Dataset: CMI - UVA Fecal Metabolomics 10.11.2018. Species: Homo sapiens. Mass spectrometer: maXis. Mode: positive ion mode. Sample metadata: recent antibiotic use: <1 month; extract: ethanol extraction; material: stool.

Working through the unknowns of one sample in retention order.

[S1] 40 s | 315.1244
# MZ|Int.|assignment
91.0559|3|
105.0336|26|C7H5O+
107.0511|3|
123.0465|4|
149.0601|100|C9H9O2+
150.0637|9|
250.1096|15|
278.1025|12|
296.1146|28|
297.1224|4|
Annotation?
[M+H]+ of C18H18O5; best candidate, uncertain: Diethylene glycol dibenzoate, O=C(OCCOCCOC(=O)c1ccccc1)c1ccccc1. Estimated probability 0.59.
Possible structures for C18H18O5 [M+H]+ (probability): Diethylene glycol dibenzoate, O=C(OCCOCCOC(=O)c1ccccc1)c1ccccc1 (0.59) | 2,2'-[Oxybis(2,1-ethanediyloxy)]dibenzaldehyde, O=Cc1ccccc1OCCOCCOc1ccccc1C=O (0.07) | not listed (0.34)

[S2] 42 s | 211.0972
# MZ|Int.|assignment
84.9587|8|
100.9722|6|
102.0546|5|
105.0327|50|C7H5O+ benzoyl
108.9896|6|
131.0025|5|
149.0600|100|C9H9O2+ loss of C2H6O2
150.0669|10|C9H10O2+•
169.0514|6|
176.0657|5|
Identity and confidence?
Likely 2-(2-Hydroxyethoxy)ethyl benzoate, O=C(OCCOCCO)c1ccccc1 (C11H14O4, [M+H]+). Class: Benzene and substituted derivatives. A better scan would help confirm this. Estimated probability 0.77.
Possible structures for C11H14O4 [M+H]+ (probability): 2-(2-Hydroxyethoxy)ethyl benzoate, O=C(OCCOCCO)c1ccccc1 (0.77) | not listed (0.23)

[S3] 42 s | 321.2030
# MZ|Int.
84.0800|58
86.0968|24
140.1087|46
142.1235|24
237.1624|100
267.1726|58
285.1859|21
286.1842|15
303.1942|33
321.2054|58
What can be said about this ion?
By mass alone: 142.1235 C8H16NO+, 86.0968 C5H12N+, 84.0800 C5H10N+.

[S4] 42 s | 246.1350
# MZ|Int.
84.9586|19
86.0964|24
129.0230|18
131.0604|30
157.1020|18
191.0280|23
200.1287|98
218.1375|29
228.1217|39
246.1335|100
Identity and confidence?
Ion formula C11H20NO5+; adduct and structure open.

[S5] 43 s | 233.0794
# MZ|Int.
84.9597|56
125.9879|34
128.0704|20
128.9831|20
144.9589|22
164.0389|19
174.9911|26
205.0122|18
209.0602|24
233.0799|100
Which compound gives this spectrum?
No confident match or formula.

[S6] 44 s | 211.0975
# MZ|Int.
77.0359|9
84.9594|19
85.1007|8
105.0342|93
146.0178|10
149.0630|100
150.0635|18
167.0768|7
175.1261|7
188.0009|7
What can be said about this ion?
Ion formula C11H15O4+; adduct and structure open. A better scan would help confirm this. Some main peaks are unassigned, so the spectrum may be mixed.

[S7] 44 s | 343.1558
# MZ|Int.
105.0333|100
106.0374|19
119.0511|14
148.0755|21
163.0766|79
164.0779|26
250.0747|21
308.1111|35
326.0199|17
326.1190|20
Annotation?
No confident match or formula.

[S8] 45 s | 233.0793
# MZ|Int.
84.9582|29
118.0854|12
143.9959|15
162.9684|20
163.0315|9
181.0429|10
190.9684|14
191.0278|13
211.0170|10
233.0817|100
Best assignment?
By mass alone: 118.0854 C5H12NO2+.

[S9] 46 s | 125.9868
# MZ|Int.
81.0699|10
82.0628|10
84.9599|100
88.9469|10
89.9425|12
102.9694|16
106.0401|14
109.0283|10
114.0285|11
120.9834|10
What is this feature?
Reads as calcium adduct ion (CaC3H4NO2+). A better scan would help confirm this. Estimated probability 0.87.

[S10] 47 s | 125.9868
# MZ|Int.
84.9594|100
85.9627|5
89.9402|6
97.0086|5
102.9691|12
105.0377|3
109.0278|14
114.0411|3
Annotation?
Reads as inorganic or metal-containing ion. Estimated probability 0.80.

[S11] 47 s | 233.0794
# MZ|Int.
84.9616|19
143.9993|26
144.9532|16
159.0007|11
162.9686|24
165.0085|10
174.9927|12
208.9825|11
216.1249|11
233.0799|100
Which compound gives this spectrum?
Ion formula C11H14NaO4+; adduct and structure open. This ion alone may not settle the call. Some main peaks are unassigned, so the spectrum may be mixed.

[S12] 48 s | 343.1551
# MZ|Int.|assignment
77.0376|9|C6H5+
97.0500|6|
105.0338|55|C7H5O+
163.0766|100|C10H11O2+
164.0763|19|
223.1383|6|
303.0154|8|
316.1546|6|
326.0211|6|
326.1252|12|
What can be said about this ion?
Likely Di(propylene glycol) dibenzoate, CC(COCC(C)OC(=O)c1ccccc1)OC(=O)c1ccccc1 or a close isomer (C20H22O5, [M+H]+). Estimated probability 0.75.
Possible structures for C20H22O5 [M+H]+ (probability): Di(propylene glycol) dibenzoate, CC(COCC(C)OC(=O)c1ccccc1)OC(=O)c1ccccc1 (0.43) | 2-(2-benzoyloxypropoxy)propyl benzoate, CC(COC(=O)c1ccccc1)OCC(C)OC(=O)c1ccccc1 (0.09) | 3-(3-benzoyloxypropoxy)propyl benzoate, O=C(OCCCOCCCOC(=O)c1ccccc1)c1ccccc1 (0.08) | not listed (0.40)

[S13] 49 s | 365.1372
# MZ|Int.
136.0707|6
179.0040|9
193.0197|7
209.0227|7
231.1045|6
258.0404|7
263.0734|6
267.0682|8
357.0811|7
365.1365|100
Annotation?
Tentative composition C20H22NaO5+. A better scan would help confirm this.

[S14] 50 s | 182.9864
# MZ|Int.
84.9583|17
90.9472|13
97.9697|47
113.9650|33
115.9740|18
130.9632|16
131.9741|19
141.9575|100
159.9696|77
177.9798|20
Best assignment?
Reads as inorganic or metal-containing ion. Estimated probability 0.80.

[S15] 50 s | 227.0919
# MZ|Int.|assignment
105.0331|93|C7H5O+
123.0441|13|C7H7O2+
149.0604|100|C9H9O2+ loss of C2H6O3
150.0631|18|
151.0396|22|C8H7O3+ loss of C3H8O2
152.1372|13|
167.0743|32|
177.0547|20|C10H9O3+ loss of CH6O2
182.1156|18|
227.0956|21|
Annotation?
Ion C11H15O5+, likely [M+H]+ of C11H14O5; structure open. Estimated probability 0.88.
Possible structures for C11H14O5 [M+H]+ (probability): Genipin, COC(=O)C1=COC(O)C2C(CO)=CCC12 (0.10) | COC(=O)C1CC2(CCC1=C=O)OCCO2 (0.08) | epoxyserinone B, COC1=CC(=O)C2(C)OC23CC(C)OC13O (0.04) | [(2S,3R)-2,3,4-trihydroxybutyl] benzoate, O=C(OCC(O)C(O)CO)c1ccccc1 (0.03) | not listed (0.75)
